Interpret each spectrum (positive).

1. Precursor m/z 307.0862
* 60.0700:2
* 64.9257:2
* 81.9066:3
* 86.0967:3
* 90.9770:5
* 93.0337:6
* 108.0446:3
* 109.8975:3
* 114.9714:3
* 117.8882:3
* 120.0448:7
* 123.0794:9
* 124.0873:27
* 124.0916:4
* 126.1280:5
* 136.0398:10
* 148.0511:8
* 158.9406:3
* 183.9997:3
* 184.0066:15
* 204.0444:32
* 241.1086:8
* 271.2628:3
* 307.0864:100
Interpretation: [M+H]+ of C13H14N4O3S, probably Cc1cc(C)nc(NS(=O)(=O)c2ccc(NC=O)cc2)n1. Class: Benzene and substituted derivatives. It comes off at 145 s.
Chance of each structure for C13H14N4O3S [M+H]+: Cc1cc(C)nc(NS(=O)(=O)c2ccc(NC=O)cc2)n1: 0.70; not listed: 0.30

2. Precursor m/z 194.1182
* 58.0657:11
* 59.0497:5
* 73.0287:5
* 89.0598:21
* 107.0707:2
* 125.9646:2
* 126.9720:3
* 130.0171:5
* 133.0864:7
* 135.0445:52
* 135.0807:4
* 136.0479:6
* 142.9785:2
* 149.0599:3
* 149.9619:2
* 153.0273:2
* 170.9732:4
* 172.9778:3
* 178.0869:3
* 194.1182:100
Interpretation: Precursor loses C3H9N to 135.0445. Best ion formula, uncertain: C11H16NO2+. It comes off at 140 s.
Chance of each structure for C11H16NO2 [M]+: (3-carboxyphenyl)methyl-trimethylazanium, C[N+](C)(C)Cc1cccc(C(=O)O)c1: 0.40; (4-carboxyphenyl)methyl-trimethylazanium, C[N+](C)(C)Cc1ccc(C(=O)O)cc1: 0.05; not listed: 0.55

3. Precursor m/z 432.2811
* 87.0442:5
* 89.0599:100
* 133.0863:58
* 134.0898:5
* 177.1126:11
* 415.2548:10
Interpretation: Precursor loses NH3 to 415.2548. [M+NH4]+ of C18H38O10, probably Nonaethylene glycol, OCCOCCOCCOCCOCCOCCOCCOCCOCCO. Class: Organooxygen compounds. It comes off at 149 s.
Chance of each structure for C18H38O10 [M+NH4]+: Nonaethylene glycol, OCCOCCOCCOCCOCCOCCOCCOCCOCCO: 0.86; not listed: 0.14

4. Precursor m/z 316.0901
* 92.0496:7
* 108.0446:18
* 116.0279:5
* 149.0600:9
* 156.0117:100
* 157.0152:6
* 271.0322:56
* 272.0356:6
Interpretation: Precursor loses C2H7N to 271.0322. Low-mass fragments fit 108.0446 C6H6NO+, 92.0496 C6H6N+. It comes off at 153 s.

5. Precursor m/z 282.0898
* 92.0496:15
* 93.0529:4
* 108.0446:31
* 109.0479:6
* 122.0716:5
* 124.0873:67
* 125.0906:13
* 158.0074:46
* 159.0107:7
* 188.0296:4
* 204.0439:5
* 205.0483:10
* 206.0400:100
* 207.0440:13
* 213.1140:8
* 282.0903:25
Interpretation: Low-mass fragments fit 124.0873 C6H10N3+, 122.0716 C6H8N3+, 108.0446 C6H6NO+, 92.0496 C6H6N+. It comes off at 145 s.

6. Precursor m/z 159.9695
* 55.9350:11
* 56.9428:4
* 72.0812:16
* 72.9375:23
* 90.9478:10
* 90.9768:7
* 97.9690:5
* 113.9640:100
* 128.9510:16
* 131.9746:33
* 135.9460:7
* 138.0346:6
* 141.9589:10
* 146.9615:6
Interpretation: Reads as inorganic or metal-containing ion. It comes off at 151 s.

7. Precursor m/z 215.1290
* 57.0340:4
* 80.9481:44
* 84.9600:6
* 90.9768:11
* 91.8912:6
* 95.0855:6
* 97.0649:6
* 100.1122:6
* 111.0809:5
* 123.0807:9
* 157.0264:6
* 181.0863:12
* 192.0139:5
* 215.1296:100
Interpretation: Reads as inorganic or metal-containing ion. This scan alone may not settle the call. It comes off at 146 s.

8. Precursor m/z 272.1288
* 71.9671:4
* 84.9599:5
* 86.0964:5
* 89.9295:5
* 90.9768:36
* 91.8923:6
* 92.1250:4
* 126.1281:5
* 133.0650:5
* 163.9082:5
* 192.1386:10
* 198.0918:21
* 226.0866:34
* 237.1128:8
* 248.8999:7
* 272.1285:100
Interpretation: Precursor loses C2H6O to 226.0866. Best ion formula, uncertain: C16H18NO3+. This scan alone may not settle the call. It comes off at 146 s.

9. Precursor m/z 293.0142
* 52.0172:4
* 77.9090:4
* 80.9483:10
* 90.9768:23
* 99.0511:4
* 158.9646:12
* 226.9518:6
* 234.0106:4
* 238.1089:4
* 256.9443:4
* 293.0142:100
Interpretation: Ion formula C9H10N4NaO2S2+; adduct and structure open. This ion alone may not settle the call. It comes off at 153 s.

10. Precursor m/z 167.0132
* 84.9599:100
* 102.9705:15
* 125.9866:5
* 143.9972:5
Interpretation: Reads as inorganic or metal-containing ion. It comes off at 151 s.

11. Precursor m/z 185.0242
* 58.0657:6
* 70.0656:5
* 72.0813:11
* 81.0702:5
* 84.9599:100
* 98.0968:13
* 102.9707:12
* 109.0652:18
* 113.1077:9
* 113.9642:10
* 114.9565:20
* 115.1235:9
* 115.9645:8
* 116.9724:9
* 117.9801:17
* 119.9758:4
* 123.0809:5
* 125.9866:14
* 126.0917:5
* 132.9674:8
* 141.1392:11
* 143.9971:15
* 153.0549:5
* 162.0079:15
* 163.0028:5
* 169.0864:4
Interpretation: Reads as inorganic or metal-containing ion. It comes off at 147 s.

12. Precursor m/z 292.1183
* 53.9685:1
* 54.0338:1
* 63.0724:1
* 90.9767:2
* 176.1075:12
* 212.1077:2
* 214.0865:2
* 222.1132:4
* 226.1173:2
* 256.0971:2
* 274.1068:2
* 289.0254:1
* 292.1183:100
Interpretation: Precursor loses H2O to 274.1068, 2 H2O to 256.0971. Best ion formula, uncertain: C15H18NO5+. It comes off at 150 s.

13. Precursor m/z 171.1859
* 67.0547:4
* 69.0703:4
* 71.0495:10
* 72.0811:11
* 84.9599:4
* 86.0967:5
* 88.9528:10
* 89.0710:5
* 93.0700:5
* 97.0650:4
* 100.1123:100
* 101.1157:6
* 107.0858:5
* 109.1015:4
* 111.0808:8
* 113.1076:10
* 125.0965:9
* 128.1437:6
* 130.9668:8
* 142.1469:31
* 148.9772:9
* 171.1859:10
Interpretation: Likely formula C10H22N2 ([M+H]+, ion C10H23N2+). It comes off at 141 s.
Chance of each structure for C10H22N2 [M+H]+: N,N,N',N'-tetraethylethene-1,2-diamine, CCN(C=CN(CC)CC)CC: 0.17; not listed: 0.83

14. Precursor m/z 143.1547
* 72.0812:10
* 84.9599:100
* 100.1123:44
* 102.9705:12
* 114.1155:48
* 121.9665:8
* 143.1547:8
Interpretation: Likely formula C8H18N2 ([M+H]+, ion C8H19N2+). Some main peaks are unassigned, so the spectrum may be mixed. It comes off at 138 s.

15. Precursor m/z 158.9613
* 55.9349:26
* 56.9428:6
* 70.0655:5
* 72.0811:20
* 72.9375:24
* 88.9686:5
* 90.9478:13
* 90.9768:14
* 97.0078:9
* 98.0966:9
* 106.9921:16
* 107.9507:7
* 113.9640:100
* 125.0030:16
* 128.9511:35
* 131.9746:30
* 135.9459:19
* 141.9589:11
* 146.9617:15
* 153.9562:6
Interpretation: Reads as inorganic or metal-containing ion. It comes off at 140 s.

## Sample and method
Acquired on: Q Exactive
Run details: run type: pooled QC
Project: U19 T1000 Serum Untargeted Metabolomics
Keywords: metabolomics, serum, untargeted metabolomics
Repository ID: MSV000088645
